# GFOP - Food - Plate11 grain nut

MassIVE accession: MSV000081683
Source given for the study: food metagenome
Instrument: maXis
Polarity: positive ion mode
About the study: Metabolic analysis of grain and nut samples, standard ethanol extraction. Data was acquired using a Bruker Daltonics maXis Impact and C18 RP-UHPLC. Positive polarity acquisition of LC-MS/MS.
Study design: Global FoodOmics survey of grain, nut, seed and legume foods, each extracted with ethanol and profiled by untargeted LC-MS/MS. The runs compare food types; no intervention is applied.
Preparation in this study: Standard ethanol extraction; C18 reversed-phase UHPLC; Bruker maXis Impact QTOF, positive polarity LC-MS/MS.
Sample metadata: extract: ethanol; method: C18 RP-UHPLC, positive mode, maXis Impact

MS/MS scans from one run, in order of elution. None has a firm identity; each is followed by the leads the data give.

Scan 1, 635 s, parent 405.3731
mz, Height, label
71.0864, 0.74, C5H11+
85.1021, 2.37, C6H13+
111.0444, 16.72, C6H7O2+
112.0471, 1.26, 
121.0417, 0.56, 
123.0449, 0.96, C7H7O2+
124.0524, 1.84, C7H8O2+•
137.0534, 0.67, 
405.3722, 100.00, C27H49O2+ precursor
Identity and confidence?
Likely 5-henicosylbenzene-1,3-diol, CCCCCCCCCCCCCCCCCCCCCc1cc(O)cc(O)c1 or a close isomer (C27H48O2, [M+H]+). Likely class: Phenols. Confidence 0.71.
Possible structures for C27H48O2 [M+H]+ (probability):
  5-henicosylbenzene-1,3-diol, CCCCCCCCCCCCCCCCCCCCCc1cc(O)cc(O)c1 0.71
  none of these 0.29

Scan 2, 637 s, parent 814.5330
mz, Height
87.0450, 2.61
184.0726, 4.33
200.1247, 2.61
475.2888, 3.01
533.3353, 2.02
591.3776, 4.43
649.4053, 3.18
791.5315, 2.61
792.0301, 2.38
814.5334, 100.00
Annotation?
Tentative composition C45H78NNaO8P+. This ion alone may not settle the call.

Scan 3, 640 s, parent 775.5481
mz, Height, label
184.0755, 6.39, 
195.0006, 14.62, 
265.2521, 15.06, C18H33O+
339.2903, 15.78, C21H39O3+
340.2893, 4.26, 
601.5172, 5.42, C39H69O4+ (loss of C3H11O6P)
603.5351, 100.00, C39H71O4+ (loss of C3H9O6P)
604.5376, 48.19, 
605.5419, 11.14, 
772.5154, 4.55, 
What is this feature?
Ion C42H80O10P+, likely [M+H]+ of C42H79O10P; structure open. Likely class: Glycerophospholipids. A better scan would help confirm this. Confidence 0.89.

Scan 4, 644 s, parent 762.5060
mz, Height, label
120.9668, 35.23, 
164.0072, 99.02, 
184.0732, 69.48, 
599.5007, 56.88, C37H68NaO4+ (loss of C4H6NO4P)
600.5052, 15.53, 
621.4877, 73.78, 
622.4869, 32.91, 
719.4640, 48.90, C39H69NaO8P+ (loss of C2H5N)
720.4678, 19.76, 
762.5054, 100.00, C41H74NNaO8P+ precursor
Identity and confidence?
Composition C41H74NNaO8P+; not identified further. Likely class: Glycerophospholipids. Confidence 0.95.

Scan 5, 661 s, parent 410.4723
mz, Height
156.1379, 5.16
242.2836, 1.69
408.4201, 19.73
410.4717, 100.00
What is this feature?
Tentative composition C28H60N+. A better scan would help confirm this.

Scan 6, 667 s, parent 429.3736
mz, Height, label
111.0449, 9.05, C6H7O2+
136.0885, 5.52, 
163.1118, 6.86, C11H15O+
164.0829, 28.88, C10H12O2+•
165.0913, 100.00, C10H13O2+
166.0956, 15.72, 
177.0922, 6.41, C11H13O2+
191.1068, 8.84, C12H15O2+
205.1219, 13.15, C13H17O2+
429.3738, 9.59, C29H49O2+ precursor
Best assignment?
Ion C29H49O2+, likely [M+H]+ of C29H48O2; structure open. Likely class: Prenol lipids. Confidence 0.72.
Possible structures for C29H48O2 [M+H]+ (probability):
  C=C(C)CCCC(C)CCCC(C)CCCC1(C)CCc2c(C)c(O)c(C)c(C)c2O1 0.30
  C=C(C)C(CCC(C)CCCC(C)C)CCC1(C)CCc2c(C)c(O)c(C)c(C)c2O1 0.03
  none of these 0.67

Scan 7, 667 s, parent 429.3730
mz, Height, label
149.0955, 6.81, C10H13O+
163.1119, 7.32, C11H15O+
164.0835, 19.21, C10H12O2+•
165.0910, 100.00, C10H13O2+
166.0940, 8.37, 
177.0912, 9.08, C11H13O2+
191.1052, 9.01, 
205.1227, 9.81, C13H17O2+
219.1369, 4.10, 
429.3706, 10.16, C29H49O2+ precursor
Identity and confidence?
Ion C29H49O2+, likely [M+H]+ of C29H48O2; structure open. Likely class: Prenol lipids. Confidence 0.74.
Possible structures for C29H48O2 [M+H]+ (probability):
  C=C(C)CCCC(C)CCCC(C)CCCC1(C)CCc2c(C)c(O)c(C)c(C)c2O1 0.30
  C=C(C)C(CCC(C)CCCC(C)C)CCC1(C)CCc2c(C)c(O)c(C)c(C)c2O1 0.03
  none of these 0.67

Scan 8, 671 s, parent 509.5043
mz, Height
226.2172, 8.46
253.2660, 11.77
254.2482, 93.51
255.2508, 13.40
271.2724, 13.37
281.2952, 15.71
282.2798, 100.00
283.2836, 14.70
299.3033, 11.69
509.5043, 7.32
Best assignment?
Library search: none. Formula candidates: C32H65N2O2+ 0.32.

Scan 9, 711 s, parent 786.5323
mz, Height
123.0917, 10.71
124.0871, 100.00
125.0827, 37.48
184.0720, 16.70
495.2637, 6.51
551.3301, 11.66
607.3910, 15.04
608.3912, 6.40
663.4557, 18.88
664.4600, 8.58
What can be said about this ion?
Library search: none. No confident formula. Fragments with one fitting formula: 124.0871 C6H10N3+, 123.0917 C7H11N2+.

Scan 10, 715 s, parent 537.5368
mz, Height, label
281.2962, 15.86, C18H37N2+
282.2794, 100.00, C18H36NO+
283.2815, 19.32, 
284.2848, 2.40, 
299.3062, 24.55, C18H39N2O+
300.3097, 6.62, 
535.3254, 14.23, 
537.5412, 6.02, C34H69N2O2+ precursor
Identity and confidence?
Tentatively N-[2-(hexadecanoylamino)ethyl]hexadecanamide, CCCCCCCCCCCCCCCC(=O)NCCNC(=O)CCCCCCCCCCCCCCC or a related isomer (C34H68N2O2, [M+H]+). Likely class: Fatty Acyls. Confidence 0.68.
Possible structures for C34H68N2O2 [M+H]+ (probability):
  N-[2-(hexadecanoylamino)ethyl]hexadecanamide, CCCCCCCCCCCCCCCC(=O)NCCNC(=O)CCCCCCCCCCCCCCC 0.68
  none of these 0.32

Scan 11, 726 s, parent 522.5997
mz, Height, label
254.2819, 17.90, 
282.3156, 25.07, C19H40N+
492.5374, 6.91, 
522.5979, 100.00, C36H76N+ precursor
What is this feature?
Tentatively didecyl(dioctyl)azanium, CCCCCCCCCC[N+](CCCCCCCC)(CCCCCCCC)CCCCCCCCCC or a related isomer (C36H76N, [M]+). Likely class: Organonitrogen compounds. Confidence 0.52.

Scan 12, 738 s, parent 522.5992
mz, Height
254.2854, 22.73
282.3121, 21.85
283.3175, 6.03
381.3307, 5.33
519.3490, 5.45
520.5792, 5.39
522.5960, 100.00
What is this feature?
Composition C36H76N+; not identified further. A better scan would help confirm this.

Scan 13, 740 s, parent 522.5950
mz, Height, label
254.2821, 17.47, 
282.3158, 17.99, C19H40N+
492.5490, 6.26, C34H70N+ (loss of C2H6)
522.5975, 100.00, C36H76N+ precursor
Best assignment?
Tentatively didecyl(dioctyl)azanium, CCCCCCCCCC[N+](CCCCCCCC)(CCCCCCCC)CCCCCCCCCC or a related isomer (C36H76N, [M]+). Likely class: Organonitrogen compounds. Confidence 0.51.
Possible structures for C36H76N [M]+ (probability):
  diethyl(dihexadecyl)azanium, CCCCCCCCCCCCCCCC[N+](CC)(CC)CCCCCCCCCCCCCCCC 0.12
  didecyl(dioctyl)azanium, CCCCCCCCCC[N+](CCCCCCCC)(CCCCCCCC)CCCCCCCCCC 0.07
  CCCCCCCCCCCCCCCCC[N+](C)(CC)CCCCCCCCCCCCCCCC (in silico) 0.05
  tetra(nonyl)azanium, CCCCCCCCC[N+](CCCCCCCCC)(CCCCCCCCC)CCCCCCCCC 0.03
  none of these 0.73

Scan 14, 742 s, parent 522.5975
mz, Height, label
254.2837, 19.57, C17H36N+
282.3145, 12.90, C19H40N+
492.5495, 5.44, C34H70N+ (loss of C2H6)
522.5994, 100.00, C36H76N+ precursor
What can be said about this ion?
Tentatively didecyl(dioctyl)azanium, CCCCCCCCCC[N+](CCCCCCCC)(CCCCCCCC)CCCCCCCCCC or a related isomer (C36H76N, [M]+). Likely class: Organonitrogen compounds. Confidence 0.52.

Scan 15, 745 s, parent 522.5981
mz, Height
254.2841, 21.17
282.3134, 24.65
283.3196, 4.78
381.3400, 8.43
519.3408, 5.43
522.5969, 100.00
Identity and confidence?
Composition C36H76N+; not identified further. A better scan would help confirm this.

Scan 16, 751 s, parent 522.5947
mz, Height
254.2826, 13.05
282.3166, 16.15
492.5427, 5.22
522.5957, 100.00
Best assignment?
Composition C36H76N+; not identified further. A better scan would help confirm this.

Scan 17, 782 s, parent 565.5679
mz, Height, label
281.2965, 14.44, C18H37N2+
282.2791, 100.00, C18H36NO+
283.2833, 16.20, 
299.3062, 27.69, C18H39N2O+
309.3235, 11.68, 
310.3114, 89.99, C20H40NO+
311.3136, 21.55, 
327.3371, 31.03, C20H43N2O+
328.3416, 6.61, 
565.5647, 15.95, C36H73N2O2+ precursor
Which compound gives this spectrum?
Likely N-[2-(hexadecanoylamino)ethyl]octadecanamide, CCCCCCCCCCCCCCCCCC(=O)NCCNC(=O)CCCCCCCCCCCCCCC or a close isomer (C36H72N2O2, [M+H]+). Likely class: Fatty Acyls. Confidence 0.73.
Possible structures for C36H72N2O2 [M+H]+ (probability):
  N-[2-(hexadecanoylamino)ethyl]octadecanamide, CCCCCCCCCCCCCCCCCC(=O)NCCNC(=O)CCCCCCCCCCCCCCC 0.73
  none of these 0.27

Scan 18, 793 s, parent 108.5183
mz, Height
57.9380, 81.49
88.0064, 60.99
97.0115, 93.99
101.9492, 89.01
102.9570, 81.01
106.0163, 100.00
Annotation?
Reads as inorganic or metal-containing ion. A better scan would help confirm this. Confidence 0.77.

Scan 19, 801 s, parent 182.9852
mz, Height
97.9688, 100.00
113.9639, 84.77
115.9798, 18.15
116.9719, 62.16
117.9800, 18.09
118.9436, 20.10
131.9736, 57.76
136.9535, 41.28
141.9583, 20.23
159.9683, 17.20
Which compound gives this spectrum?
Reads as inorganic or metal-containing ion. Confidence 0.80.

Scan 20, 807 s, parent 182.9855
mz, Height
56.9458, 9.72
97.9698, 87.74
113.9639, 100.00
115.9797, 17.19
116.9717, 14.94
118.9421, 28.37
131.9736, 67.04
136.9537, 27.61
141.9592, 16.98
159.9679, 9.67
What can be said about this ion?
Reads as inorganic or metal-containing ion. Confidence 0.80.
